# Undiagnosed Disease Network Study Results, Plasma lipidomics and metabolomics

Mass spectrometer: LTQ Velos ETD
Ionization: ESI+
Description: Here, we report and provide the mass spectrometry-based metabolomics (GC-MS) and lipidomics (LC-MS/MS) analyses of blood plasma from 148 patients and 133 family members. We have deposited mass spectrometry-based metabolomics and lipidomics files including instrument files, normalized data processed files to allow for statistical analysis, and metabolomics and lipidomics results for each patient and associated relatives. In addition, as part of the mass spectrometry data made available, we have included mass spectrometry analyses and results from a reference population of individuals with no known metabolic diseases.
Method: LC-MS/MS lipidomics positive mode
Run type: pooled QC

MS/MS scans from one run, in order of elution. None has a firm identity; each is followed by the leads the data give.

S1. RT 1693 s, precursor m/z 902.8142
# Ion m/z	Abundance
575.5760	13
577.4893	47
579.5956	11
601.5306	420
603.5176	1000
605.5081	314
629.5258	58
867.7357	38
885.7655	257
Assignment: The ion is C57H108NO6+. A better scan would help confirm this.

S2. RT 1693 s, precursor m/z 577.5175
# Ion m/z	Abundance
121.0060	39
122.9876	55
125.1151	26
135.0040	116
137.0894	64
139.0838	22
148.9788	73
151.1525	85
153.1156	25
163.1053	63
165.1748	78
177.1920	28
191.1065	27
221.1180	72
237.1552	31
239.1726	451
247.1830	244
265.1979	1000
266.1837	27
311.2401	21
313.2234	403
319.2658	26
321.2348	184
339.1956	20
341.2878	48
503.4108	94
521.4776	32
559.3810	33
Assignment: The ion is C37H69O4+. A better scan would help confirm this. Much of the strong signal is not assigned to this ion.

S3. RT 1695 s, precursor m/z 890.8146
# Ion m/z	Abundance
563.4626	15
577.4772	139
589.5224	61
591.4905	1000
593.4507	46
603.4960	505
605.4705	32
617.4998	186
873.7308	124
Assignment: The ion is C56H108NO6+. A better scan would help confirm this.

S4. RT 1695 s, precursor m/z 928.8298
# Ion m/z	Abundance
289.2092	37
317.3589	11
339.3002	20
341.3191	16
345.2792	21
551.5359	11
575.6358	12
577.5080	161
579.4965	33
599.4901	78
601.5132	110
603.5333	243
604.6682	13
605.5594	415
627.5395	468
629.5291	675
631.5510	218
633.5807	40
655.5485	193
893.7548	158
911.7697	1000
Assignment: The ion is C59H110NO6+. A better scan would help confirm this. Much of the strong signal is not assigned to this ion.

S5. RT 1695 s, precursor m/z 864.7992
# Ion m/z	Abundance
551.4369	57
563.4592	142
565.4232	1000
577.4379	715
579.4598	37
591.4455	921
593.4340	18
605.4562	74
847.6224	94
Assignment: Tentative composition C54H106NO6+. A better scan would help confirm this. Much of the strong signal is not assigned to this ion.

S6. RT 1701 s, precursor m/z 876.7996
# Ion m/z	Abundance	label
575.5284	76
577.5179	1000	C37H69O4+
578.5800	15
579.5442	116
602.7733	27
603.5542	513	C36H75O6+
605.6170	29
859.7498	104
Assignment: Ion C55H106NO6+, likely [M+NH4]+ of C55H102O6; structure open. Likely class: Glycerolipids. (p = 0.86)

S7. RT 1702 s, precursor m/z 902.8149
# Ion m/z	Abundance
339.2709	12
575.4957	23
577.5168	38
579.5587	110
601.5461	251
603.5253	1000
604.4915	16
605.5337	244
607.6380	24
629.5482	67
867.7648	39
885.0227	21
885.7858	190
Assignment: The ion is C57H108NO6+.

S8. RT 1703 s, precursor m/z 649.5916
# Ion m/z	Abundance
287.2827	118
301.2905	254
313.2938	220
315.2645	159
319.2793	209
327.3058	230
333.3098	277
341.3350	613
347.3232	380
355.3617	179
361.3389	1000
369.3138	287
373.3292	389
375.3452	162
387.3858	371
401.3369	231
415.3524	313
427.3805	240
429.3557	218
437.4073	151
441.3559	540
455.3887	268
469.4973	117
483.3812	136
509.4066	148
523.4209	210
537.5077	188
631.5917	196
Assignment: Tentative composition C45H77O2+. A better scan would help confirm this. Much of the strong signal is not assigned to this ion.

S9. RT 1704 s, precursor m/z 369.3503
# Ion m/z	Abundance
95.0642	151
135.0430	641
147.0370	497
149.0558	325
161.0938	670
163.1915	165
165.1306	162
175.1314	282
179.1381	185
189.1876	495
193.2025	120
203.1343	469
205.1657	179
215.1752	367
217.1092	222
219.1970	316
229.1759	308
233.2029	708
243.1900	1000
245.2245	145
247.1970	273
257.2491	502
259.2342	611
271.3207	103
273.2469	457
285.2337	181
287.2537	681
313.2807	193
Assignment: Tentative composition C27H45+. A better scan would help confirm this. Much of the strong signal is not assigned to this ion.

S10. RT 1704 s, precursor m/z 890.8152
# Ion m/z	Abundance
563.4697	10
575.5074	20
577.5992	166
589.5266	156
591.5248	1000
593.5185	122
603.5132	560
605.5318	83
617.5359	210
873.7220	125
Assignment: The ion is C56H108NO6+. A better scan would help confirm this.

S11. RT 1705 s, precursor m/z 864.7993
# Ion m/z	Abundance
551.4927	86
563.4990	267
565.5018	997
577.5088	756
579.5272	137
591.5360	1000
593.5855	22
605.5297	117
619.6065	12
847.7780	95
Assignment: Tentative composition C54H106NO6+.

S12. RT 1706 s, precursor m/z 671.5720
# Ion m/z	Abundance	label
95.0854	20
109.1011	19
123.1171	12
135.1168	29
147.1168	48	C11H15+
149.1326	26
161.1323	40	C12H17+
175.1481	25
203.1784	12
215.1782	11
243.2111	14
257.2263	12
259.2434	10
303.2292	972	C18H32NaO2+
369.3516	148	C27H45+
671.5741	1000	C45H76NaO2+ (precursor)
Assignment: A weak lead: CE 18:2, C45H76O2, [M+Na]+. (p = 0.58)

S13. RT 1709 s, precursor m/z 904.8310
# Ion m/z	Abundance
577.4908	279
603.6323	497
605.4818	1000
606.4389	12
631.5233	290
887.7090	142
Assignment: Tentative composition C57H110NO6+. Much of the strong signal is not assigned to this ion.

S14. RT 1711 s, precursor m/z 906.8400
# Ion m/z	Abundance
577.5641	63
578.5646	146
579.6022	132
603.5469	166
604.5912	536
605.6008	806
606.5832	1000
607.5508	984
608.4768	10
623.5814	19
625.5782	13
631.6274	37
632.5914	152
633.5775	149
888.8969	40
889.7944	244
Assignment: Tentative composition C57H110NO6+. What was isolated is the M+2 isotope of that ion.

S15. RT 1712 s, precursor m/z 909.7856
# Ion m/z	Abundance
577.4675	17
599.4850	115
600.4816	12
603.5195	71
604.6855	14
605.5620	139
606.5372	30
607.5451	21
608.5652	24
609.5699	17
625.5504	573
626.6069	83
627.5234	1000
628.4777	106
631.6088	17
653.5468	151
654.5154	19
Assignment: The ion is C57H106NaO6+. A better scan would help confirm this.

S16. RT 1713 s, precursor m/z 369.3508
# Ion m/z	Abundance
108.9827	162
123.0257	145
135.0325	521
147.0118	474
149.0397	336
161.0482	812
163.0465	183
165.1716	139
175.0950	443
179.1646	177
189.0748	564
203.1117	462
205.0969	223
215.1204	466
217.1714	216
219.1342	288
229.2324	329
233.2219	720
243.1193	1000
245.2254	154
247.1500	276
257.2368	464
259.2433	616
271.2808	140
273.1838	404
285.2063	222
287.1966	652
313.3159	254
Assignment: The ion is C27H45+. A better scan would help confirm this. Much of the strong signal is not assigned to this ion.

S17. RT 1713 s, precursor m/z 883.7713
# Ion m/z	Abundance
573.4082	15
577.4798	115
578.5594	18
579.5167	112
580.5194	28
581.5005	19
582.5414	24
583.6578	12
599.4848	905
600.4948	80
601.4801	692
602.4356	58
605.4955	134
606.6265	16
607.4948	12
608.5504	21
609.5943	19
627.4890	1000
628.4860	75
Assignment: Tentative composition C55H104NaO6+. A better scan would help confirm this. Much of the strong signal is not assigned to this ion.

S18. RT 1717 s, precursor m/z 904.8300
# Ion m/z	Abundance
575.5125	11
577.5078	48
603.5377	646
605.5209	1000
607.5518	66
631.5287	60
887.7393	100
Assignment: Tentative composition C57H110NO6+. A better scan would help confirm this. Much of the strong signal is not assigned to this ion.

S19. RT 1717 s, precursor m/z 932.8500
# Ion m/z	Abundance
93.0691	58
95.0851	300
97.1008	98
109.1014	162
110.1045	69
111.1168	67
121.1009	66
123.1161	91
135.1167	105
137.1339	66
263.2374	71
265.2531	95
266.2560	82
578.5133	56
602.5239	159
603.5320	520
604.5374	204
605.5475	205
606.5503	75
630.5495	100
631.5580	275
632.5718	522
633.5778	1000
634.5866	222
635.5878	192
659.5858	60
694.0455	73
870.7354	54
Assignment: The ion is C59H112NO6+. Likely class: Glycerolipids. What was isolated is the M+2 isotope of that ion. (p = 0.92)
